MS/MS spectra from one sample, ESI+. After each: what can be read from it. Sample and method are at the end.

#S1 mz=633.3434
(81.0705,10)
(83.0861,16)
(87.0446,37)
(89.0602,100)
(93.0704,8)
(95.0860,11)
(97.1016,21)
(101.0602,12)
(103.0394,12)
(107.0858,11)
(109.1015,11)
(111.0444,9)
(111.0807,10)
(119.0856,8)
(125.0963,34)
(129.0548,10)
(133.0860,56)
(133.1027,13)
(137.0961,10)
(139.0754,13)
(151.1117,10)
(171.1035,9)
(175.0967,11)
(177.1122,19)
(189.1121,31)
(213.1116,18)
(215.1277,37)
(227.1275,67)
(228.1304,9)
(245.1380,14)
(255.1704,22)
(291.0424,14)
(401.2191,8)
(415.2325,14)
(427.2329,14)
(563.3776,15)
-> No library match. No confident formula. Low-mass fragments fit 119.0856 C9H11+, 111.0444 C6H7O2+, 109.1015 C8H13+, 107.0858 C8H11+, 103.0394 C4H7O3+, 101.0602 C5H9O2+, 97.1016 C7H13+, 95.0860 C7H11+, 93.0704 C7H9+, 89.0602 C4H9O2+, 87.0446 C4H7O2+, 83.0861 C6H11+, 81.0705 C6H9+. Retention time: 274 s.

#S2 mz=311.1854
(81.0704,5) = C6H9+
(83.0861,3)
(93.0704,4) = C7H9+
(95.0860,6) = C7H11+
(97.1016,3)
(99.0445,3)
(99.0809,2)
(107.0858,4)
(109.1015,5) = C8H13+
(111.0443,5) = C6H7O2+
(111.0807,2)
(119.0857,2)
(121.1013,4) = C9H13+
(125.0961,4)
(127.1119,4) = C8H15O+
(133.1011,3)
(135.1170,3)
(137.0962,3)
(149.0962,3)
(153.0546,9) = C8H9O3+
(155.1065,5) = C9H15O2+
(163.1116,3)
(165.1275,2)
(181.0494,4) = C9H9O4+
(181.1221,3)
(191.1064,4) = C12H15O2+
(209.1171,100) = C12H17O3+
(210.1205,16)
(237.1119,81) = C13H17O4+
(238.1154,14)
(255.1224,17) = C13H19O5+
(256.1260,3)
(275.2001,5)
(293.1741,8) = C17H25O4+
(293.2105,6)
(311.1848,7) = precursor
-> Ion C17H27O5+, likely [M+H]+ of C17H26O5; structure open. Retention time: 277 s.

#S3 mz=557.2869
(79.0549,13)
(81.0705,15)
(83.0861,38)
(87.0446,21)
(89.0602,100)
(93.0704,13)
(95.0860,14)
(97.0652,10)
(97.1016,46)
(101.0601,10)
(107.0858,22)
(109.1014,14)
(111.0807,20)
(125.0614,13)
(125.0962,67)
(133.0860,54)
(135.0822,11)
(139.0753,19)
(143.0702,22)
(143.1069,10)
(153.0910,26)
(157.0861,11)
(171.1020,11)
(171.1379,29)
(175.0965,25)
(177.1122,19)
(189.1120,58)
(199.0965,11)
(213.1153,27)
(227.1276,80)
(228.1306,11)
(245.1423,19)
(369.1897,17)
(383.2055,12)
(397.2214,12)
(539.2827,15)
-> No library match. No confident formula. Low-mass fragments fit 109.1014 C8H13+, 107.0858 C8H11+, 101.0601 C5H9O2+, 97.1016 C7H13+, 97.0652 C6H9O+, 95.0860 C7H11+, 93.0704 C7H9+, 89.0602 C4H9O2+, 87.0446 C4H7O2+, 83.0861 C6H11+, 81.0705 C6H9+, 79.0549 C6H7+. Retention time: 275 s.

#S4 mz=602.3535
(79.0548,5) = C6H7+
(81.0704,4)
(83.0861,7) = C6H11+
(87.0446,6) = C4H7O2+
(89.0602,30) = C4H9O2+
(93.0703,4)
(97.1016,18) = C7H13+
(107.0858,15) = C8H11+
(124.1122,6) = C8H14N+
(125.0962,31) = C8H13O+
(133.0859,17)
(135.0804,13) = C9H11O+
(142.1225,8) = C8H16NO+
(152.1069,6) = C9H14NO+
(153.0909,17) = C9H13O2+
(170.1174,100) = C9H16NO2+
(171.1015,7) = C9H15O3+
(171.1207,10)
(171.1378,5) = C10H19O2+
(177.1121,5)
(188.1279,6) = C9H18NO3+
(189.1120,22) = C9H17O4+
(213.1115,5)
(227.1275,53) = C12H19O4+
(228.1309,8)
(244.1542,3)
(245.1376,7)
(396.2380,7) = C21H34NO6+
(397.2209,13) = C21H33O7+
(398.2251,3)
(414.2483,26) = C21H36NO7+
(415.2367,11)
(566.3319,6) = C30H48NO9+
(567.3304,4)
(569.2943,3)
(584.3423,4)
-> Ion formula probably C30H52NO11+. Retention time: 276 s.

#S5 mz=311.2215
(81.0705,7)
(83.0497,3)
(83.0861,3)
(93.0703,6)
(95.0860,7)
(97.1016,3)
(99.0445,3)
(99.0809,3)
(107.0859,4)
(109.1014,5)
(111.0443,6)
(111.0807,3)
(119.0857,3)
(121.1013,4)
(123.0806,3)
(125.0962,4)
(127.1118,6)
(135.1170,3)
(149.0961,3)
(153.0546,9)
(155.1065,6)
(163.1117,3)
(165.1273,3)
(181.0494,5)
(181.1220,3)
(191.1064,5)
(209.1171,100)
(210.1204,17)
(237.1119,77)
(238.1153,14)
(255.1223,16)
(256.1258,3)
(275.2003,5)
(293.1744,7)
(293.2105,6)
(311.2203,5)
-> Ion formula C18H31O4+; adduct and structure open. Much of the strong signal is not assigned to this ion. Retention time: 276 s.

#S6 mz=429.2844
(79.0555,1)
(81.0704,3) = C6H9+
(83.0497,1) = C5H7O+
(83.0861,2) = C6H11+
(87.0445,1) = C4H7O2+
(89.0602,9) = C4H9O2+
(93.0704,2) = C7H9+
(95.0860,3) = C7H11+
(97.0652,1) = C6H9O+
(97.1016,2) = C7H13+
(99.0444,3) = C5H7O2+
(101.0601,2) = C5H9O2+
(105.0702,2) = C8H9+
(107.0858,3) = C8H11+
(109.0663,1)
(109.1014,2) = C8H13+
(111.0445,1) = C6H7O2+
(111.0820,1)
(119.0871,2)
(121.1028,2)
(123.0807,2) = C8H11O+
(125.0961,4) = C8H13O+
(129.0546,1) = C6H9O3+
(133.0648,15) = C9H9O+
(133.0876,4)
(133.1028,2)
(163.1141,1)
(189.1121,2) = C9H17O4+
(211.1358,1)
(227.1311,1)
(268.1901,1)
(313.2180,1)
(347.2558,1)
(387.2352,9) = C18H36NaO7+
(388.2371,2)
(429.2823,100) = precursor
-> Ion C21H42NaO7+, likely [M+Na]+ of C21H42O7; structure open. Class: Organooxygen compounds. This ion alone may not settle the call. Retention time: 275 s.

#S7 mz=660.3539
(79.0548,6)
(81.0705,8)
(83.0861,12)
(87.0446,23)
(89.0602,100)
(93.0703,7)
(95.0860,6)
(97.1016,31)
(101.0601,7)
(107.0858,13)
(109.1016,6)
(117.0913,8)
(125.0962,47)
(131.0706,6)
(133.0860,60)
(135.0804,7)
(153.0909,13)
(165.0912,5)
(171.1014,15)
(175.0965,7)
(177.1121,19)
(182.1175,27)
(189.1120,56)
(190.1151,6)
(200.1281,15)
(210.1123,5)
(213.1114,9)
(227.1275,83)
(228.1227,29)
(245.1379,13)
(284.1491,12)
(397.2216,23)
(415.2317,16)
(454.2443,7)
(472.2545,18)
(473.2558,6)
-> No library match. Candidate ion formulas, none certain: C39H50NO8+ (score 0.35, explains 96%). Low-mass fragments fit 117.0913 C6H13O2+, 109.1016 C8H13+, 107.0858 C8H11+, 101.0601 C5H9O2+, 97.1016 C7H13+, 95.0860 C7H11+, 93.0703 C7H9+, 89.0602 C4H9O2+, 87.0446 C4H7O2+, 83.0861 C6H11+, 81.0705 C6H9+, 79.0548 C6H7+. Retention time: 272 s.

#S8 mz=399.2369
(79.0549,18) = C6H7+
(81.0705,45) = C6H9+
(83.0861,76) = C6H11+
(89.0602,26) = C4H9O2+
(93.0713,27)
(95.0496,15) = C6H7O+
(95.0860,36) = C7H11+
(97.0653,14) = C6H9O+
(97.1016,97) = C7H13+
(99.0456,14)
(101.0613,12)
(107.0858,38) = C8H11+
(109.0650,18) = C7H9O+
(109.1015,83) = C8H13+
(111.0807,40) = C7H11O+
(119.0871,17)
(121.1015,17) = C9H13+
(123.0806,13) = C8H11O+
(125.0963,100) = C8H13O+
(133.0862,14)
(133.1012,16)
(135.0821,14)
(135.1185,12)
(137.0963,15) = C9H13O+
(147.1170,14) = C11H15+
(149.0982,13)
(153.0912,15) = C9H13O2+
(155.1087,14)
(157.0877,12)
(171.1019,18) = C9H15O3+
(173.1179,20) = C9H17O3+
(175.0988,34)
(189.1121,84) = C9H17O4+
(193.1223,15) = C12H17O2+
(213.1152,22)
(227.1277,58) = C12H19O4+
-> Ion C21H35O7+, likely [M+H]+ of C21H34O7; structure open. Retention time: 275 s.

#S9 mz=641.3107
(79.0549,5) = C6H7+
(81.0705,8) = C6H9+
(83.0861,12) = C6H11+
(85.0653,6) = C5H9O+
(87.0446,27) = C4H7O2+
(89.0602,96) = C4H9O2+
(93.0703,6) = C7H9+
(95.0859,8) = C7H11+
(97.1017,17) = C7H13+
(101.0601,10) = C5H9O2+
(102.0680,6)
(103.0394,10) = C4H7O3+
(103.0756,7) = C5H11O2+
(107.0859,11) = C8H11+
(109.1015,7) = C8H13+
(117.0914,5) = C6H13O2+
(125.0962,22) = C8H13O+
(131.0703,5) = C6H11O3+
(133.0860,53)
(135.0805,8) = C9H11O+
(153.0911,6) = C9H13O2+
(171.1018,6) = C9H15O3+
(177.1122,18)
(189.1120,20) = C9H17O4+
(211.0935,11) = C9H16NaO4+
(227.1276,33) = C12H19O4+
(228.1302,5)
(245.1377,5)
(397.2229,7) = C21H33O7+
(437.2136,8) = C21H34NaO8+
(447.3459,5)
(453.2073,14)
(579.3154,5) = C29H48NaO10+
(595.3082,7) = C29H48NaO11+
(623.3013,6)
(641.3131,100) = precursor
-> Ion C30H50NaO13+, likely [M+Na]+ of C30H50O13; structure open. This ion alone may not settle the call. Retention time: 272 s.

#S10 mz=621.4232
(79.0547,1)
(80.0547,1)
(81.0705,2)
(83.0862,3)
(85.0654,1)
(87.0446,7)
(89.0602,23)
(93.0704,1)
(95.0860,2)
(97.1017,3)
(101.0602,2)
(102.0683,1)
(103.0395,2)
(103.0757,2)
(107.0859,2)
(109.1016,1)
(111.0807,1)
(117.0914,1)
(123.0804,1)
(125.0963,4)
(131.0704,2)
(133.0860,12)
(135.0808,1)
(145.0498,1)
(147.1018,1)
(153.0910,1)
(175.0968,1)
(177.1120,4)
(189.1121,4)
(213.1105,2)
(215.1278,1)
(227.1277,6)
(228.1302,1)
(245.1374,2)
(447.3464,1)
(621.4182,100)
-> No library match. No confident formula. Low-mass fragments fit 135.0808 C9H11O+, 109.1016 C8H13+, 107.0859 C8H11+, 103.0757 C5H11O2+, 103.0395 C4H7O3+, 101.0602 C5H9O2+, 97.1017 C7H13+, 95.0860 C7H11+, 93.0704 C7H9+, 89.0602 C4H9O2+, 87.0446 C4H7O2+, 85.0654 C5H9O+, 83.0862 C6H11+, 81.0705 C6H9+. Retention time: 271 s.

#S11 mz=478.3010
(81.0704,12) = C6H9+
(83.0498,10) = C5H7O+
(83.0861,26) = C6H11+
(87.0447,12) = C4H7O2+
(89.0602,54) = C4H9O2+
(93.0704,12) = C7H9+
(95.0860,15) = C7H11+
(97.0652,10) = C6H9O+
(97.1016,18) = C7H13+
(101.0601,25) = C5H9O2+
(107.0859,17) = C8H11+
(109.1016,12) = C8H13+
(111.0444,38) = C6H7O2+
(125.0962,33) = C8H13O+
(129.0547,36) = C6H9O3+
(133.0860,31)
(133.1027,10)
(135.0802,10) = C9H11O+
(135.1168,24) = C10H15+
(147.0651,22) = C6H11O4+
(153.0910,12) = C9H13O2+
(153.1274,14) = C10H17O+
(177.1143,10)
(189.1124,22) = C9H17O4+
(211.1327,23) = C12H19O3+
(215.1274,20) = C11H19O4+
(217.1427,21)
(227.1273,40) = C12H19O4+
(229.1467,21) = C15H19NO+•
(245.1376,21) = C12H21O5+
(255.1586,44) = C14H23O4+
(256.1620,9)
(273.1688,14)
(425.2542,21) = C23H37O7+
(443.2639,100) = C23H39O8+
(444.2676,34)
-> Ion formula probably C23H44NO9+. Retention time: 274 s.

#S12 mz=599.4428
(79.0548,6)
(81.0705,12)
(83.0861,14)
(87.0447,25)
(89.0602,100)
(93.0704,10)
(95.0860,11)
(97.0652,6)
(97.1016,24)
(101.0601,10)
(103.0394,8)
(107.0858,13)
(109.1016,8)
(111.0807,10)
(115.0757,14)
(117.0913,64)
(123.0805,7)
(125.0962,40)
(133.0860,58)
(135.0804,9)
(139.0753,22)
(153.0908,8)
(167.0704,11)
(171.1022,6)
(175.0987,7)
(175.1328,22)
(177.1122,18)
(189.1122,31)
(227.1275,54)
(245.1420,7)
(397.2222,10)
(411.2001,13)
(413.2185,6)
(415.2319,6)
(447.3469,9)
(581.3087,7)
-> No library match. No confident formula. Low-mass fragments fit 171.1022 C9H15O3+, 115.0757 C6H11O2+, 109.1016 C8H13+, 107.0858 C8H11+, 103.0394 C4H7O3+, 101.0601 C5H9O2+, 97.1016 C7H13+, 97.0652 C6H9O+, 95.0860 C7H11+, 93.0704 C7H9+, 89.0602 C4H9O2+, 87.0447 C4H7O2+, 83.0861 C6H11+, 81.0705 C6H9+, 79.0548 C6H7+. Retention time: 271 s.

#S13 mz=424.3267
(79.0547,5) = C6H7+
(81.0704,23) = C6H9+
(83.0861,11) = C6H11+
(87.0446,9) = C4H7O2+
(89.0603,16) = C4H9O2+
(93.0704,9) = C7H9+
(95.0860,11) = C7H11+
(97.0652,13) = C6H9O+
(97.1016,7) = C7H13+
(99.0445,10) = C5H7O2+
(99.0809,45) = C6H11O+
(101.0964,11) = C6H13O+
(107.0858,12) = C8H11+
(109.0653,5) = C7H9O+
(109.1016,9) = C8H13+
(115.0756,32) = C6H11O2+
(117.0912,20) = C6H13O2+
(121.1014,7) = C9H13+
(125.0962,10) = C8H13O+
(133.0861,10)
(133.1013,7)
(135.1169,10) = C10H15+
(153.0908,5) = C9H13O2+
(157.1223,100) = C9H17O2+
(158.1258,12)
(171.1377,18) = C10H19O2+
(175.1351,9)
(189.1117,7) = C9H17O4+
(215.1635,8)
(226.2163,78) = C14H28NO+
(227.2199,15)
(242.0325,7)
(307.2630,6) = C20H35O2+
(320.2937,9)
(321.2971,5)
(407.2998,11) = C21H43O7+
-> Ion formula probably C21H46NO7+. Retention time: 274 s.

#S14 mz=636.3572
(81.0705,8) = C6H9+
(83.0860,16) = C6H11+
(87.0446,20) = C4H7O2+
(89.0602,73) = C4H9O2+
(95.0860,22) = C7H11+
(97.1016,29) = C7H13+
(101.0601,7) = C5H9O2+
(107.0859,11) = C8H11+
(109.1015,8) = C8H13+
(111.0807,7) = C7H11O+
(125.0962,49) = C8H13O+
(133.0859,39)
(141.0909,8) = C8H13O2+
(153.0908,8) = C9H13O2+
(159.1016,13) = C8H15O3+
(171.1015,15) = C9H15O3+
(175.0966,11) = C8H15O4+
(177.1119,12)
(189.1120,61) = C9H17O4+
(190.1156,7)
(213.1115,16)
(227.1275,100) = C12H19O4+
(228.1306,17)
(245.1380,16) = C12H21O5+
(385.2221,15) = C20H33O7+
(397.2220,15) = C21H33O7+
(401.2165,7) = C20H33O8+
(413.2162,24) = C21H33O8+
(415.2318,20) = C21H35O8+
(431.2277,31) = C21H35O9+
(432.2304,8)
(537.3055,10) = C29H45O9+
(555.3160,18) = C29H47O10+
(556.3194,9)
(563.3757,9)
(601.3219,11) = C30H49O12+
-> Ion formula probably C30H54NO13+. Retention time: 273 s.

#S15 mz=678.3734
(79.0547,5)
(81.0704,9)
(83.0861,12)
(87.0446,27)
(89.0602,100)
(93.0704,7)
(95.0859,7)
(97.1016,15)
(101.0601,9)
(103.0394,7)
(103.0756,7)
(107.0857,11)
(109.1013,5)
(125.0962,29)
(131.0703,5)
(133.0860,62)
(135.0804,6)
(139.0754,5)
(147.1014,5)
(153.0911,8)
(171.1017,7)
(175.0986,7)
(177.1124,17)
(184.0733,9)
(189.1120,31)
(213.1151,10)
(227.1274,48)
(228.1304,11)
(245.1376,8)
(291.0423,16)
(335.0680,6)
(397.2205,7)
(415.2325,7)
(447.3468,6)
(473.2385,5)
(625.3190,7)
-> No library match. No confident formula. Low-mass fragments fit 109.1013 C8H13+, 107.0857 C8H11+, 103.0394 C4H7O3+, 101.0601 C5H9O2+, 97.1016 C7H13+, 95.0859 C7H11+, 93.0704 C7H9+, 89.0602 C4H9O2+, 87.0446 C4H7O2+, 83.0861 C6H11+, 81.0704 C6H9+. Retention time: 273 s.

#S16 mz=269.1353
(79.0548,5) = C6H7+
(81.0705,12) = C6H9+
(83.0861,7) = C6H11+
(85.0654,7) = C5H9O+
(93.0704,8) = C7H9+
(95.0860,12) = C7H11+
(97.0663,5)
(97.1027,4)
(99.0819,6)
(105.0701,4) = C8H9+
(107.0860,8) = C8H11+
(109.0653,4) = C7H9O+
(109.1016,10) = C8H13+
(111.0821,4)
(113.0964,3) = C7H13O+
(119.0858,4) = C9H11+
(121.1013,9) = C9H13+
(123.1184,4)
(125.0977,5)
(127.1117,4) = C8H15O+
(133.1012,5)
(135.1186,7)
(137.0978,3)
(137.1324,3) = C10H17+
(147.1187,4)
(149.0979,3)
(149.1326,4) = C11H17+
(151.1139,3)
(153.0909,3) = C9H13O2+
(159.0229,3)
(159.1168,3)
(165.1299,4)
(217.1985,4)
(233.1941,3)
(251.2006,5)
(269.1355,100) = precursor
-> Ion formula probably C12H22NaO5+. Retention time: 275 s.

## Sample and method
Listed for the study as a whole: Homo sapiens, environmental samples
Acquired on: Orbitrap (Q-Exactive)
Preparation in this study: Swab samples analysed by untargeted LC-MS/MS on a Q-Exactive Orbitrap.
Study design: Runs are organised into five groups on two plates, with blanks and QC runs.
Sample metadata: material: swab
